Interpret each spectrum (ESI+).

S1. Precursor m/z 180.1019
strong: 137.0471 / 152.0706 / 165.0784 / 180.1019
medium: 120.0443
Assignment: Losses from the precursor: C2H4 to 152.0706. Tentatively ethyl 4-(methylamino)benzoate, CCOC(=O)c1ccc(NC)cc1 (C10H13NO2, [M+H]+). Class: Benzene and substituted derivatives. Confidence 0.54. RT = 8.1 min.
Possible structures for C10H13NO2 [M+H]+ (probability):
ethyl 4-(methylamino)benzoate, CCOC(=O)c1ccc(NC)cc1 54%
something else 46%

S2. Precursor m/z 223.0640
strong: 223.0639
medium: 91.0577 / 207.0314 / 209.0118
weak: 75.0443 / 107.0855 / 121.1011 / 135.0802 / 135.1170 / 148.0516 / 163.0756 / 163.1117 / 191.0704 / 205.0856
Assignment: By mass alone: 135.0802 C9H11O+, 107.0855 C8H11+, 75.0443 C3H7O2+. RT = 8.2 min

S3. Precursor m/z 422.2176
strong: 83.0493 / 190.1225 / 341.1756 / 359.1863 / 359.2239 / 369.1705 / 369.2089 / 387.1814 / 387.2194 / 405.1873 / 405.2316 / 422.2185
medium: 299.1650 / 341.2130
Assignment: Ion formula probably C22H32NO7+. Confidence 0.82. RT = 8.2 min

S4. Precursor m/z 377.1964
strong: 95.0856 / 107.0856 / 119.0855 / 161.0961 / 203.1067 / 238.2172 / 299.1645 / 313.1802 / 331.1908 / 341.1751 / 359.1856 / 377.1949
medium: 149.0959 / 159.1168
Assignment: Losses from the precursor: H2O to 359.1856, 2 H2O to 341.1751, CH2O2 to 331.1908, CH2O2 + H2O to 313.1802. Likely formula C21H28O6 ([M+H]+, ion C21H29O6+). Class: Prenol lipids. Confidence 0.88. RT = 8.2 min

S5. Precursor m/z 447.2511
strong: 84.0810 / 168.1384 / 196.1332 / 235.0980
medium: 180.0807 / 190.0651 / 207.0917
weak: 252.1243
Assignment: Likely CCCCC(=O)NC1(C(=O)NCc2ccc(-c3ccccc3-c3nn[nH]n3)cc2)CCCC1 (C25H30N6O2, [M+H]+). Confidence 0.72. RT = 8.2 min.
Possible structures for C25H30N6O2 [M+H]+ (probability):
CCCCC(=O)NC1(C(=O)NCc2ccc(-c3ccccc3-c3nn[nH]n3)cc2)CCCC1 72%
something else 28%

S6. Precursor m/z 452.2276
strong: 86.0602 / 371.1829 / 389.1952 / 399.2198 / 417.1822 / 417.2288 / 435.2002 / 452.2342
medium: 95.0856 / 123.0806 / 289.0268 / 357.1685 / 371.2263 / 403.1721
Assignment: Losses from the precursor: NH3 to 435.2002. By mass alone: 123.0806 C8H11O+, 95.0856 C7H11+, 86.0602 C4H8NO+. RT = 8.2 min

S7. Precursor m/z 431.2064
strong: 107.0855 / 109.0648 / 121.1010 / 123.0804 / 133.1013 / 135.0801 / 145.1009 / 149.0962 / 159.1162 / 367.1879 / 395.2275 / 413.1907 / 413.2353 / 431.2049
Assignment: Composition C24H31O7+; not identified further. Confidence 0.95. RT = 8.3 min

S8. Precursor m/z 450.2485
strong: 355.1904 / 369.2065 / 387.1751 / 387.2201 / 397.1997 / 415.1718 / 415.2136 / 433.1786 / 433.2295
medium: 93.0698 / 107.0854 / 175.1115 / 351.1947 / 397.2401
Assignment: Likely formula C24H32O7 ([M+NH4]+, ion C24H36NO7+). Confidence 0.87. RT = 8.3 min

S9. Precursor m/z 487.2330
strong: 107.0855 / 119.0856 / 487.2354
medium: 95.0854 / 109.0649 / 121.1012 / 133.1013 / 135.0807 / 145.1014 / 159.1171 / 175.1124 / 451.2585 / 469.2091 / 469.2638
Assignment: Composition C27H35O8+; not identified further. This scan alone may not settle the call. Confidence 0.96. RT = 8.3 min

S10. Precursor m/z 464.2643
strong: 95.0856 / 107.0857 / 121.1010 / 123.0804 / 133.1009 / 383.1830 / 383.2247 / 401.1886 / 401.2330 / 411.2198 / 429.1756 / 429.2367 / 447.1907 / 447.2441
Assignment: Likely formula C25H34O7 ([M+NH4]+, ion C25H38NO7+). Confidence 0.94. RT = 8.3 min

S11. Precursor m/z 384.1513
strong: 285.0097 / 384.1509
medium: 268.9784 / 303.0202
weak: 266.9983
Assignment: Likely siloxane background ion. Confidence 0.95. RT = 8.3 min

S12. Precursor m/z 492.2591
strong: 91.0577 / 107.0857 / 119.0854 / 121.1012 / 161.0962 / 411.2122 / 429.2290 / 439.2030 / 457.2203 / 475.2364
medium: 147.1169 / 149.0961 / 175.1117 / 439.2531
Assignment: Likely formula C26H34O8 ([M+NH4]+, ion C26H38NO8+). Confidence 0.92. RT = 8.3 min

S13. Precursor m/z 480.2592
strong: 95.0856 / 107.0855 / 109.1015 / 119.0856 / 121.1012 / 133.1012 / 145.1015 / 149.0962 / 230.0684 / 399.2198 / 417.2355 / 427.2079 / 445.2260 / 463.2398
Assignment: Composition C25H38NO8+; not identified further. Confidence 0.98. RT = 8.3 min

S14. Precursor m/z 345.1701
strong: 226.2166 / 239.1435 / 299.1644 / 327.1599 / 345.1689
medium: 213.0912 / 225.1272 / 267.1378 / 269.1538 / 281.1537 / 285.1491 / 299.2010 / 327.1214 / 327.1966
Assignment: Losses from the precursor: H2O to 327.1599, CH2O2 to 299.1644, C2H4O2 to 285.1491, CH2O2 + H2O to 281.1537. Composition C20H25O5+; not identified further. Confidence 1.00. RT = 8.3 min

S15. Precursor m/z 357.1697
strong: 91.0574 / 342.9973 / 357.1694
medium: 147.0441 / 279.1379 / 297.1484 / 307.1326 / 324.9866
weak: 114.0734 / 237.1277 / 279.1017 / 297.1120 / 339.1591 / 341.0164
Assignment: Ion formula probably C21H25O5+. Some main peaks are unassigned, so the spectrum may be mixed. RT = 8.3 min

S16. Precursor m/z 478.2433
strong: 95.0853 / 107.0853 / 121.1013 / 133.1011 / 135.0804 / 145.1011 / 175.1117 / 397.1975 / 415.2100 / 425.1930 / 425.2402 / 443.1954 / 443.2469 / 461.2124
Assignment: Composition C25H36NO8+; not identified further. Confidence 0.97. RT = 8.4 min

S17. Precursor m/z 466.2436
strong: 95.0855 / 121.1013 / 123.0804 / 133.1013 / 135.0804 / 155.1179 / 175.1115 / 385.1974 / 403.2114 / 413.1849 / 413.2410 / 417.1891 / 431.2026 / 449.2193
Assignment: Composition C24H36NO8+; not identified further. This scan alone may not settle the call. Confidence 0.94. RT = 8.4 min

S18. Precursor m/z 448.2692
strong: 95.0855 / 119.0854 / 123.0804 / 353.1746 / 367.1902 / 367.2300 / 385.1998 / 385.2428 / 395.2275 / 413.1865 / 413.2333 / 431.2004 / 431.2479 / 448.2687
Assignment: Likely formula C25H34O6 ([M+NH4]+, ion C25H38NO6+). Confidence 0.91. RT = 8.4 min

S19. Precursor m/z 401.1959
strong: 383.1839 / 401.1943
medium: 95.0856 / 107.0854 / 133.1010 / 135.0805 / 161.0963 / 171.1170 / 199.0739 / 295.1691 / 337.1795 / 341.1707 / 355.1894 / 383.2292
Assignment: Losses from the precursor: CH2O2 to 355.1894, CH2O2 + H2O to 337.1795. Likely formula C23H28O6 ([M+H]+, ion C23H29O6+). Confidence 0.83. RT = 8.4 min.
Possible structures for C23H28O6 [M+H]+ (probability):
CC12CCC(=O)C=C1CC(C(=O)O)C1C3CCC4(CCC(=O)O4)C3(C)CC3OC312 43%
CC12CC3OC34C(C3CC5(CC(=O)CCC54C)OC3=O)C1CCC21CCC(=O)O1 7%
CC12CCC(=O)C=C1CC(C(=O)O)C1C2C(=O)CC2(C)C1CCC21CCC(=O)O1 4%
something else 46%

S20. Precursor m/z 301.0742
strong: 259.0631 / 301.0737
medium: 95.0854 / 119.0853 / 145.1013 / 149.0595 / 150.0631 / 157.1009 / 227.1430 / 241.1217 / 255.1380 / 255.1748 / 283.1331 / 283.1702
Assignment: Losses from the precursor: C2H2O to 259.0631. [M+H]+ of C16H13ClN2O2; probably Clobazam, CN1C(=O)CC(=O)N(c2ccccc2)c2cc(Cl)ccc21 or a near isomer. Confidence 0.82. RT = 8.4 min

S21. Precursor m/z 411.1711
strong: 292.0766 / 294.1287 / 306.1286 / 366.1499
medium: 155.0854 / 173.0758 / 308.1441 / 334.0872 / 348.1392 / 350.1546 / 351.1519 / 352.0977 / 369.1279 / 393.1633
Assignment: Losses from the precursor: CH3NO to 366.1499, C3H9N to 352.0977. By mass alone: 155.0854 C12H11+. Tentative formulas, best first: C23H24FN2O4+ (89% of fragment height). RT = 8.5 min

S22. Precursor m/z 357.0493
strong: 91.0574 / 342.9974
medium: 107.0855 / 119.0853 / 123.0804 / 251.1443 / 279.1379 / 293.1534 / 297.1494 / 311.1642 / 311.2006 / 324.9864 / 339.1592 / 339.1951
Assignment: By mass alone: 123.0804 C8H11O+, 119.0853 C9H11+, 107.0855 C8H11+. RT = 8.5 min

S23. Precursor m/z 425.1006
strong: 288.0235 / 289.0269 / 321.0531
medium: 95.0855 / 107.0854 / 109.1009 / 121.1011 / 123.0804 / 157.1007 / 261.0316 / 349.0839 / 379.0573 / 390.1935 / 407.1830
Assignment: Losses from the precursor: C2H6O to 379.0573. By mass alone: 121.1011 C9H13+, 109.1009 C8H13+, 95.0855 C7H11+. RT = 8.5 min

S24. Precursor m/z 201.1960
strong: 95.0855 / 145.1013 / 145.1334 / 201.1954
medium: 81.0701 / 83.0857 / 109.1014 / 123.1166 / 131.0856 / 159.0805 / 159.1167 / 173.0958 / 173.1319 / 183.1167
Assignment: Losses from the precursor: C4H8 to 145.1334. By mass alone: 145.1334 C7H17N2O+, 83.0857 C6H11+. Tentative formulas, best first: C11H25N2O+ (50% of fragment height). RT = 8.5 min

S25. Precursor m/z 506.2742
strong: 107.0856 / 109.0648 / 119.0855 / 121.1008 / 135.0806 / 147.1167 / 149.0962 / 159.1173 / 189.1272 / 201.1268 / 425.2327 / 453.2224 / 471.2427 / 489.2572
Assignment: Ion formula probably C27H40NO8+. Confidence 0.59. RT = 8.6 min

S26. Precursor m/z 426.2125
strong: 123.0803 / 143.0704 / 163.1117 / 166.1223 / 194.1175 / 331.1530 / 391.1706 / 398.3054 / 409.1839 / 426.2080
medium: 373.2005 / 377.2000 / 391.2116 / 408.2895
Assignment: Ion formula probably C21H32NO8+. Confidence 0.65. RT = 8.6 min

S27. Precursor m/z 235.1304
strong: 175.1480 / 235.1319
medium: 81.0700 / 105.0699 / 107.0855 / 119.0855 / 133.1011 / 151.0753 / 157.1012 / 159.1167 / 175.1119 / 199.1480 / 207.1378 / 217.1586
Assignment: Ion formula probably C12H20NaO3+. Confidence 0.78. RT = 8.6 min

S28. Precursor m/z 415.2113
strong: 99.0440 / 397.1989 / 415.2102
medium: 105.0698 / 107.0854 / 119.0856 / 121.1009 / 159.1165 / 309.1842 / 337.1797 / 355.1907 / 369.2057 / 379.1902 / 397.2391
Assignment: Losses from the precursor: 2 H2O to 379.1902, CH2O2 to 369.2057, C2H4O2 to 355.1907. Likely formula C24H30O6 ([M+H]+, ion C24H31O6+). Confidence 0.84. RT = 8.7 min.
Possible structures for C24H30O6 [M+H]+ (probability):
CC(=O)C1CC(=O)C2(C)C1(C)CC(=O)C13OC21C(=O)CC1C(C)(C)C(=O)CCC13C 26%
C=C1CC2C3(C)CCC(=O)C(C)(C)C3C(=O)C(=O)C2(C)C2C(=O)OC(C)C(=O)C12C (in silico) 3%
something else 71%

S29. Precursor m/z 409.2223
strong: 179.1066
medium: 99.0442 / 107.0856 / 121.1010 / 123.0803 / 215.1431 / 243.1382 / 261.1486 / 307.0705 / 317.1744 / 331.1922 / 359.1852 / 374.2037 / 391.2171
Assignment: Likely formula C22H32O7 ([M+H]+, ion C22H33O7+). Confidence 0.79. RT = 8.7 min

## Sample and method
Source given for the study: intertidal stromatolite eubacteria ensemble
Mass spectrometer: Q Exactive
Setting: stromatolite barrage pool
Method: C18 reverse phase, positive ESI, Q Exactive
Extract: methanol (100%)
Site: S1
Material: pool water (dissolved organic matter)
Study: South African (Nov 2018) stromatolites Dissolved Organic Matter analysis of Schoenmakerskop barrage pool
